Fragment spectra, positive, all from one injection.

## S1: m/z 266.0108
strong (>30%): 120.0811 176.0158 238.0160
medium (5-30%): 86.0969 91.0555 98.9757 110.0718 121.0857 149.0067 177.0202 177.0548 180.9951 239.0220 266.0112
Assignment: Neutral losses: CO to 238.0160. Retention time: 36 s.

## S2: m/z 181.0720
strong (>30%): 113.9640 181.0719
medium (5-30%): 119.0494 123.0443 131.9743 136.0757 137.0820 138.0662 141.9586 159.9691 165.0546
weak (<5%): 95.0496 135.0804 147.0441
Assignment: Tentative composition C7H9N4O2+. Retention time: 38 s.

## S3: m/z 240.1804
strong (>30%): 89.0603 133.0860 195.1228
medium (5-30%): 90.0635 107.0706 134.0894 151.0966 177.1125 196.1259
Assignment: [M+NH4]+ of C10H22O5, probably 3,6,9,12-Tetraoxatetradecan-1-ol, CCOCCOCCOCCOCCO. Retention time: 38 s.
Chance of each structure for C10H22O5 [M+NH4]+: 0.73 3,6,9,12-Tetraoxatetradecan-1-ol, CCOCCOCCOCCOCCO | 0.27 not listed
Fragment ions: 89.0603 = C4H9O2+ (loss of C6H17NO3) | 107.0706 = C4H11O3+ (loss of C6H15NO2) | 151.0966 = C6H15O4+ (loss of C4H11NO) | 177.1125 = C8H17O4+ (loss of C2H9NO) | 195.1228 = C8H19O5+ (loss of C2H7N)

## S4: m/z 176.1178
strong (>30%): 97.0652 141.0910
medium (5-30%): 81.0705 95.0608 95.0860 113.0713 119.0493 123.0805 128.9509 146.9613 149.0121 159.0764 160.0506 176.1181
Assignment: Tentative composition C10H14N3+. This scan alone may not settle the call. Some main peaks are unassigned, so the spectrum may be mixed. Retention time: 39 s.

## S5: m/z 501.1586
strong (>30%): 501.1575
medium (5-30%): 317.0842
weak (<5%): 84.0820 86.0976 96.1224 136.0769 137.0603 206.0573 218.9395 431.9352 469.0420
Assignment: Tentative composition C20H30NaO13+. This scan alone may not settle the call. Retention time: 40 s.
Chance of each structure for C20H30O13 [M+Na]+: 0.22 Kelampayoside A, COc1cc(OC2OC(COC3OCC(O)(CO)C3O)C(O)C(O)C2O)cc(OC)c1OC | 0.78 not listed
Fragment ions: 137.0603 = C8H9O2+ | 206.0573 = C11H10O4+• | 218.9395 = C3NaO10+ | 317.0842 = C11H18NaO9+ (loss of C9H12O4) | 501.1575 = precursor

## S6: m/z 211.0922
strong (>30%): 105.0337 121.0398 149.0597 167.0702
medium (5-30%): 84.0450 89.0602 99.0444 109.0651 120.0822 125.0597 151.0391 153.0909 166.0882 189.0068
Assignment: Low-mass fragments fit 109.0651 C7H9O+, 84.0450 C4H6NO+. Possible markers: 84.0450 (glutamate or glutamine fragment). Retention time: 40 s.

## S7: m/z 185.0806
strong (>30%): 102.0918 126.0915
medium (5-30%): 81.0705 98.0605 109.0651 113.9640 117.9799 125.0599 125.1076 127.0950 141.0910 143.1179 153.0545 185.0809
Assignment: C9H13O4+; most likely C9H12O4 as [M+H]+. No structure assigned. Some main peaks are unassigned, so the spectrum may be mixed. Retention time: 40 s.

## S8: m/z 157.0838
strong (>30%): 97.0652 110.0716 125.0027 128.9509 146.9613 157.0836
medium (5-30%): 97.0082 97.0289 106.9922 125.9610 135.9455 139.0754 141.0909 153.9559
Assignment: Tentative composition C6H14NaO3+. The call may need more than this one scan. Retention time: 41 s.

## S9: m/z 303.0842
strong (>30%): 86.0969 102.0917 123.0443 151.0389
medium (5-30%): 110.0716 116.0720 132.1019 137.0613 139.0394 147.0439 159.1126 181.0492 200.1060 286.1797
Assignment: Low-mass fragments fit 139.0394 C7H7O3+, 132.1019 C6H14NO2+, 123.0443 C7H7O2+, 102.0917 C5H12NO+, 86.0969 C5H12N+. Possible markers: 86.0969 (leucine or isoleucine immonium). Retention time: 41 s.

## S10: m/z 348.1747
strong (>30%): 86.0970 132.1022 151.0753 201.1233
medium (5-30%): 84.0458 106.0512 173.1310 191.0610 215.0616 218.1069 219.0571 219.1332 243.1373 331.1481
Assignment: Tentative composition C14H26N3O7+. Another ion of the same compound would help confirm this. Retention time: 42 s.
Fragment ions: 86.0970 = C5H12N+ | 132.1022 = C6H14NO2+ | 151.0753 = C9H11O2+ (loss of C5H15N3O5) | 191.0610 = C13H7N2+ (loss of CH19NO7) | 201.1233 = C9H17N2O3+ (loss of C5H9NO4) | 219.1332 = C9H19N2O4+ (loss of C5H7NO3)

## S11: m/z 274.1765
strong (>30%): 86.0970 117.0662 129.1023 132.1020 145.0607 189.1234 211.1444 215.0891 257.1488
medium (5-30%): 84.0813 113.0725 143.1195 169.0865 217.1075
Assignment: C12H24N3O4+; most likely C12H23N3O4 as [M+H]+. No structure assigned. Retention time: 43 s.
Chance of each structure for C12H23N3O4 [M+H]+: 0.14 Ala-Ala-Ile, CCC(C)C(NC(=O)C(C)NC(=O)C(C)N)C(=O)O | 0.05 Ala-Ala-Leu, CC(C)CC(NC(=O)C(C)NC(=O)C(C)N)C(=O)O | 0.81 not listed
Fragment ions: 84.0813 = C5H10N+ (loss of C7H14N2O4) | 86.0970 = C5H12N+ (loss of C7H12N2O4) | 117.0662 = C4H9N2O2+ (loss of C8H15NO2) | 129.1023 = C6H13N2O+ (loss of C6H11NO3) | 132.1020 = C6H14NO2+ (loss of C6H10N2O2) | 145.0607 = C5H9N2O3+ (loss of C7H15NO) | 169.0865 = C9H13O3+ (loss of C3H11N3O) | 189.1234 = C8H17N2O3+ (loss of C4H7NO) | 211.1444 = C11H19N2O2+ (loss of CH5NO2) | 257.1488 = C12H21N2O4+ (loss of NH3)

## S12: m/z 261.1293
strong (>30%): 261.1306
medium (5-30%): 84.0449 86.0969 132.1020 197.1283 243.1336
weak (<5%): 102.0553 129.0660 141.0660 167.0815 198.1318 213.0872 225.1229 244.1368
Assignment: No annotation. Retention time: 45 s.

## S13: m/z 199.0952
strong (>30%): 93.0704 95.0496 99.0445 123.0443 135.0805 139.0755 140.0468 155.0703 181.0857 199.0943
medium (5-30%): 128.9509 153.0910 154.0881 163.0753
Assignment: Neutral losses: H2O to 181.0857, 2 H2O to 163.0753, C2H4O2 to 139.0755, CH2O2 + H2O to 135.0805. Low-mass fragments fit 155.0703 C8H11O3+, 135.0805 C9H11O+, 123.0443 C7H7O2+, 99.0445 C5H7O2+, 95.0496 C6H7O+, 93.0704 C7H9+. Retention time: 45 s.

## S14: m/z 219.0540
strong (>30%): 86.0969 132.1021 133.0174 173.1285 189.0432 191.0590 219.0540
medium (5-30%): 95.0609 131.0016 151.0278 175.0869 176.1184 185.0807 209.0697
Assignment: Likely iron adduct ion: FeC5H15N4O2+. This scan alone may not settle the call. Retention time: 45 s.

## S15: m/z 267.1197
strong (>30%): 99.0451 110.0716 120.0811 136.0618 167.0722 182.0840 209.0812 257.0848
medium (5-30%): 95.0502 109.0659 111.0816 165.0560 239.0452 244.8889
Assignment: Low-mass fragments fit 136.0618 C5H6N5+. Possible markers: 136.0618 (protonated adenine). Retention time: 46 s.

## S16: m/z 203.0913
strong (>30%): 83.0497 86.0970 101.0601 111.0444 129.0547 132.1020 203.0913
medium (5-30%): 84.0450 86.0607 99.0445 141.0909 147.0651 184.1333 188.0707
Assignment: Low-mass fragments fit 129.0547 C6H9O3+, 111.0444 C6H7O2+, 101.0601 C5H9O2+, 99.0445 C5H7O2+, 86.0607 C4H8NO+, 84.0450 C4H6NO+, 83.0497 C5H7O+. Possible markers: 84.0450 (glutamate or glutamine fragment). Retention time: 47 s.

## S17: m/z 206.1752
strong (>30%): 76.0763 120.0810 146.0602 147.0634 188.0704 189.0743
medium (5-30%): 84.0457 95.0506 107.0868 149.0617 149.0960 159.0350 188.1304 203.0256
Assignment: Tentative composition C10H24NO3+. This scan alone may not settle the call. Some main peaks are unassigned, so the spectrum may be mixed. Retention time: 48 s.

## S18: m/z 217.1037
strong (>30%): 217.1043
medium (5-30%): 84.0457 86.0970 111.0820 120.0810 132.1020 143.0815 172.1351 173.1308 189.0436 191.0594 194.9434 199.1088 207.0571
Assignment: Low-mass fragments fit 143.0815 C6H11N2O2+. Retention time: 49 s.

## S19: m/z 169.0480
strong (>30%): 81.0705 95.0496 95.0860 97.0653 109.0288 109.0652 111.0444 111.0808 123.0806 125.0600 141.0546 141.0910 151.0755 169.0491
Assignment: Low-mass fragments fit 141.0546 C7H9O3+, 125.0600 C7H9O2+, 111.0444 C6H7O2+, 109.0652 C7H9O+, 109.0288 C6H5O2+, 97.0653 C6H9O+, 95.0496 C6H7O+. Retention time: 50 s.

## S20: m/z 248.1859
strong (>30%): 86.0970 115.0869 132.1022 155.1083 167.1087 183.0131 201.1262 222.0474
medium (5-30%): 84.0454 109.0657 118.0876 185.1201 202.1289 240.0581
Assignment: Tentative composition C12H26NO4+. This scan alone may not settle the call. Some main peaks are unassigned, so the spectrum may be mixed. Retention time: 51 s.

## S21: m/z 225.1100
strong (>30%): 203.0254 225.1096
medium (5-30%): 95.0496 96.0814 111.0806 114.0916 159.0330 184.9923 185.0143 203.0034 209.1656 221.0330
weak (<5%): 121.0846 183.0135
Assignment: Low-mass fragments fit 114.0916 C6H12NO+, 111.0806 C7H11O+, 96.0814 C6H10N+. Retention time: 51 s.

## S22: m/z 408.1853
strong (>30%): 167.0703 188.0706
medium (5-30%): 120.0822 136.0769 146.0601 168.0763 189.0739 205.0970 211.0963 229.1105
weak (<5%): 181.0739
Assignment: Composition C17H30NO10+; not identified further. This scan alone may not settle the call. Retention time: 54 s.
Fragment ions: 167.0703 = C9H11O3+ | 188.0706 = C11H10NO2+ | 211.0963 = C11H15O4+ (loss of C6H15NO6)

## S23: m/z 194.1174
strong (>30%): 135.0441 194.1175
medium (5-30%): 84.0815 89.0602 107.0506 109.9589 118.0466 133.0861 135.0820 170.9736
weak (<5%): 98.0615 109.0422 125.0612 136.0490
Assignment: C11H16NO2+; most likely C11H15NO2 as [M+H]+. No structure assigned. Retention time: 55 s.
Fragment ions: 84.0815 = C5H10N+ (loss of C6H6O2) | 135.0441 = C8H7O2+ (loss of C3H9N) | 194.1175 = precursor

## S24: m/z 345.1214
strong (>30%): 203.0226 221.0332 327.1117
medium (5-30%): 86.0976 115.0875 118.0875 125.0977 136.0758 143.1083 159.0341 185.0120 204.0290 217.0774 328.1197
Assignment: Candidate ion formulas, none certain: C14H22N2O6P+ 0.54. If right, neutral C14H21N2O6P, [M+H]+. If C14H22N2O6P+: main product ions: 327.1117 C14H20N2O5P+, 221.0332 C6H10N2O5P+, 203.0226 C6H8N2O4P+, 185.0120 C6H6N2O3P+, 136.0758 C8H10NO+, 115.0875 C5H11N2O+. Neutral losses: H2O to 327.1117. Retention time: 55 s.

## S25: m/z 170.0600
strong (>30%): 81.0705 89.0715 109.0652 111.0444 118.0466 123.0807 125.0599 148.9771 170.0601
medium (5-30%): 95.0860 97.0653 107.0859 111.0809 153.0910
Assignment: Composition C11H8NO+; not identified further. Another ion of the same compound would help confirm this. Some main peaks are unassigned, so the spectrum may be mixed. Retention time: 56 s.

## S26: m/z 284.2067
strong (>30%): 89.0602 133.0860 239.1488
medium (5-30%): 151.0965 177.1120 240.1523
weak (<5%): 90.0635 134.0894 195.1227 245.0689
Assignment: Tentatively 3,6,9,12,15-Pentaoxaheptadecan-1-ol, CCOCCOCCOCCOCCOCCO (C12H26O6, [M+NH4]+). Retention time: 56 s.
Chance of each structure for C12H26O6 [M+NH4]+: 0.55 3,6,9,12,15-Pentaoxaheptadecan-1-ol, CCOCCOCCOCCOCCOCCO | 0.45 not listed
Fragment ions: 89.0602 = C4H9O2+ (loss of C8H21NO4) | 133.0860 = C6H13O3+ (loss of C6H17NO3) | 151.0965 = C6H15O4+ (loss of C6H15NO2) | 195.1227 = C8H19O5+ (loss of C4H11NO) | 239.1488 = C10H23O6+ (loss of C2H7N)

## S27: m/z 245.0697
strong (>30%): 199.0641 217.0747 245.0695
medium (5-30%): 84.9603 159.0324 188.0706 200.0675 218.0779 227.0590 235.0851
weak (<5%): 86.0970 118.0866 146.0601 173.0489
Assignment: Likely metal adduct ion. Retention time: 57 s.

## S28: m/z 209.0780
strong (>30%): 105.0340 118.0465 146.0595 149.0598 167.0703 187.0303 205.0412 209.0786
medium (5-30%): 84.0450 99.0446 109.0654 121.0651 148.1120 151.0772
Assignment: Low-mass fragments fit 109.0654 C7H9O+, 99.0446 C5H7O2+. Retention time: 58 s.

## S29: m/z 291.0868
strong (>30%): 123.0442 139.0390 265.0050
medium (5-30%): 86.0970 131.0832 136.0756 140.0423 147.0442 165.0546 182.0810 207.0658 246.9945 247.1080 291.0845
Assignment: Low-mass fragments fit 123.0442 C7H7O2+, 86.0970 C5H12N+. Retention time: 59 s.

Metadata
Listed for the study as a whole: Homo sapiens, environmental samples
Instrument: Orbitrap (Q-Exactive)
Preparation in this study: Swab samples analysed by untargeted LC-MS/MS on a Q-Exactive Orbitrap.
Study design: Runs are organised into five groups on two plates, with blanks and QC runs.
Material: swab
MassIVE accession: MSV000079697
